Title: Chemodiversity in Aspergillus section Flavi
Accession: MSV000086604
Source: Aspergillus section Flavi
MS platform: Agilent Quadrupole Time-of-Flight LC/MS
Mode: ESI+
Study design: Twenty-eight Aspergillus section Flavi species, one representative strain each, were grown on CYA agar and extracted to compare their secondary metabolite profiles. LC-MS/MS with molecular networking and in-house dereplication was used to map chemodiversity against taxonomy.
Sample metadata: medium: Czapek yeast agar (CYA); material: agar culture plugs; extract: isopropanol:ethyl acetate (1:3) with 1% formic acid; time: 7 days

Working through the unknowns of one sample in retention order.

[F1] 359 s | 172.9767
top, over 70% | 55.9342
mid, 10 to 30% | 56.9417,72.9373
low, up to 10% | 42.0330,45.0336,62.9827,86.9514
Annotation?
Reads as inorganic or metal-containing ion. Confidence 0.80.

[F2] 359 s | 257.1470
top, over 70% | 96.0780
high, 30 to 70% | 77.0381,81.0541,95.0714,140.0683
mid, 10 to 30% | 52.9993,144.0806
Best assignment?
Fragments: 96.0780 C4H11NNa+, 77.0381 C6H5+. Best ion formula, uncertain: C10H22N2NaO4+. Confidence 0.86.

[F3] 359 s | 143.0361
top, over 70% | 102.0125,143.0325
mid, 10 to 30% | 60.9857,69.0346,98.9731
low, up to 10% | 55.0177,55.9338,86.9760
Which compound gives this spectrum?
Precursor loses C2H2O3 to 69.0346. Formula: undetermined. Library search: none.

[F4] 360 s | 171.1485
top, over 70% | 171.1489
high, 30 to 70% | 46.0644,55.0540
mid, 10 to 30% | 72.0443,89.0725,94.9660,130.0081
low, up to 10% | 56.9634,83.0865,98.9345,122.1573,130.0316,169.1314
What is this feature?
Ion C9H19N2O+, likely [M+H]+ of C9H18N2O; structure open. Likely class: Organic carbonic acids and derivatives. This scan alone may not settle the call. Confidence 0.92.
Chance of each structure for C9H18N2O [M+H]+: 3-Cyclohexyl-1,1-dimethylurea, CN(C)C(=O)NC1CCCCC1 (0.35); other (0.65)

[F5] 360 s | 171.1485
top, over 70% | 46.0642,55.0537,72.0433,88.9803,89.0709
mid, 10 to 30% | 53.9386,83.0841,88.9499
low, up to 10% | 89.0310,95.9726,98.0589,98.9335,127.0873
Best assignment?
Ion C9H19N2O+, likely [M+H]+ of C9H18N2O; structure open. Likely class: Organic carbonic acids and derivatives. This scan alone may not settle the call. Confidence 0.92.
Chance of each structure for C9H18N2O [M+H]+: 3-Cyclohexyl-1,1-dimethylurea, CN(C)C(=O)NC1CCCCC1 (0.35); other (0.65)

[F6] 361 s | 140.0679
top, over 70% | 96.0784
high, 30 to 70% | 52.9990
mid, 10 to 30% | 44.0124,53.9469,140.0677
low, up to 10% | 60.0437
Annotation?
Precursor loses CO2 to 96.0784. Assigned ions: 96.0784 C4H11NNa+, 52.9990 CH2NaO+, 44.0124 CH2NO+. Ion C5H11NNaO2+, likely [M+Na]+ of C5H11NO2; structure open. Confidence 0.88.
Chance of each structure for C5H11NO2 [M+Na]+: Amyl nitrite, CC(C)CCON=O (0.10); VALINE, CC(C)C(N)C(=O)O (0.04); other (0.86)

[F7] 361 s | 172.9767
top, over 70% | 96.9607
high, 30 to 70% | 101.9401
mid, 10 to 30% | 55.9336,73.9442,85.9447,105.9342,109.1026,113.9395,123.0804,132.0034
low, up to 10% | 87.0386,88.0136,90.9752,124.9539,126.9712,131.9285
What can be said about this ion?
Reads as inorganic or metal-containing ion. Confidence 0.80.

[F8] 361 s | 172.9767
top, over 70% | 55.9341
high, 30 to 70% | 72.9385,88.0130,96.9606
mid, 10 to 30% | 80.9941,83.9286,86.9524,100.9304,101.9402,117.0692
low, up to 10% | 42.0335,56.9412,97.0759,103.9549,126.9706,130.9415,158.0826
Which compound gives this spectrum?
Reads as inorganic or metal-containing ion. Confidence 0.80.

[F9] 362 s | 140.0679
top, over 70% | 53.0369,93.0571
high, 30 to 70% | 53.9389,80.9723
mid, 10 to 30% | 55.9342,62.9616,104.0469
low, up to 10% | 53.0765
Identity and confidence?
Precursor loses 2 H2O to 104.0469. Best ion formula, uncertain: C5H11NNaO2+. This scan alone may not settle the call. Much of the strong signal is not assigned to this ion.

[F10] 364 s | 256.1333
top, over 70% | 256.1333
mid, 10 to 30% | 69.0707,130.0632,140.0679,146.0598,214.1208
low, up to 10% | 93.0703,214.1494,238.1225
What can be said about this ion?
Fragment formulas: 146.0598 C9H8NO+, 69.0707 C5H9+. Best ion formula, uncertain: C16H18NO2+. Confidence 0.83.
Chance of each structure for C16H17NO2 [M+H]+: 2-(1H-indol-3-yl)-5,5-dimethylcyclohexane-1,3-dione, CC1(C)CC(=O)C(c2c[nH]c3ccccc23)C(=O)C1 (0.42); 3-acetonylidene-7-prenylindolin-2-one, CC(=O)C=C1C(=O)Nc2c(CC=C(C)C)cccc21 (0.09); 1-(2-cyclopentyl-2-oxoethyl)quinolin-2-one, O=C(Cn1c(=O)ccc2ccccc21)C1CCCC1 (0.05); other (0.44)

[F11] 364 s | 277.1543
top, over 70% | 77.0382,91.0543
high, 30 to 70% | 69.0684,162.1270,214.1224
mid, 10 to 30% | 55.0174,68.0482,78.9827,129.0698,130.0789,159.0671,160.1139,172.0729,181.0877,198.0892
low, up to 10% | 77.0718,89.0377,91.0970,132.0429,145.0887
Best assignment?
Main product ions: 91.0543 C7H7+, 77.0382 C6H5+. Ion C15H21N2O3+, likely [M+H]+ of C15H20N2O3; structure open. Confidence 0.70.

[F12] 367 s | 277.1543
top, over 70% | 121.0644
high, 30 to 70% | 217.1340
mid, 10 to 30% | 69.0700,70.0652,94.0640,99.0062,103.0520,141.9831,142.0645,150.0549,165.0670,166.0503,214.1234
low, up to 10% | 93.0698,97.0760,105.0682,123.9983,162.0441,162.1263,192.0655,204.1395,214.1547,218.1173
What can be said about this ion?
Precursor loses C2H4O2 to 217.1340. Peaks explained: 217.1340 C13H17N2O+, 166.0503 C8H8NO3+, 121.0644 C8H9O+, 70.0652 C4H8N+. Ion C15H21N2O3+, likely [M+H]+ of C15H20N2O3; structure open. Confidence 0.78.

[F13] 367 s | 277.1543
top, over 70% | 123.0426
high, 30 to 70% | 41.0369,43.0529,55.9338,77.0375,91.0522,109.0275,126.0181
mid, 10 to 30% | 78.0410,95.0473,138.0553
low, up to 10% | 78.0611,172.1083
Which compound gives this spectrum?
Best ion formula, uncertain: C15H21N2O3+. This scan alone may not settle the call.

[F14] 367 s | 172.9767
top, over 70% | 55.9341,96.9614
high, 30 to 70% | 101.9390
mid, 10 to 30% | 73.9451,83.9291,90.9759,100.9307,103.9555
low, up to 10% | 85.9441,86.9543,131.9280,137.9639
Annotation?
Reads as inorganic or metal-containing ion. Confidence 0.80.

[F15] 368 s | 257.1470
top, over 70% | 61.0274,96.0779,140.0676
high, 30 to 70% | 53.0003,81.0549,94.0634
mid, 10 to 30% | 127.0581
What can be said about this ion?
Best ion formula, uncertain: C10H22N2NaO4+. Confidence 0.86.

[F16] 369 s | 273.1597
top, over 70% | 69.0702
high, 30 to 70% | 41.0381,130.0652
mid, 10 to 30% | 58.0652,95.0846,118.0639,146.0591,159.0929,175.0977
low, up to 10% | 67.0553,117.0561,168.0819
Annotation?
Assigned ions: 146.0591 C9H8NO+, 130.0652 C9H8N+, 69.0702 C5H9+, 41.0381 C3H5+. Best ion formula, uncertain: C16H21N2O2+. Confidence 0.70.
Chance of each structure for C16H20N2O2 [M+H]+: C=CC(C)(C)NC(Cc1c[nH]c2ccccc12)C(=O)O (0.12); R-n-dmat, C=CC(C)(C)n1cc(CC(N)C(=O)O)c2ccccc21 (0.07); 2-amino-3-[1-(3-methylbut-2-enyl)indol-3-yl]propanoic acid, CC(C)=CCn1cc(CC(N)C(=O)O)c2ccccc21 (0.04); other (0.77)

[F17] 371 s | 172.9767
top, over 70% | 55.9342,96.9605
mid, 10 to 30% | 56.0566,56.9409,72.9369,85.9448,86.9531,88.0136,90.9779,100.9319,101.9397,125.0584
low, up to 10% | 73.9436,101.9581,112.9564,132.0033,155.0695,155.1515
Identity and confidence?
Reads as inorganic or metal-containing ion. Confidence 0.80.

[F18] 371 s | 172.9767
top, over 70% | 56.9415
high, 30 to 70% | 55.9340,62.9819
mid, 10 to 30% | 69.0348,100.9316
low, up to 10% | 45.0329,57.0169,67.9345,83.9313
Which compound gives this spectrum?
Reads as inorganic or metal-containing ion. Confidence 0.80.

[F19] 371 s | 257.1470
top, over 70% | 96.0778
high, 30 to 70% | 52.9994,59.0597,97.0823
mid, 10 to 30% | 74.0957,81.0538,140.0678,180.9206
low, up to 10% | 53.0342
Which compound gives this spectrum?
Best ion formula, uncertain: C10H22N2NaO4+. Confidence 0.86.
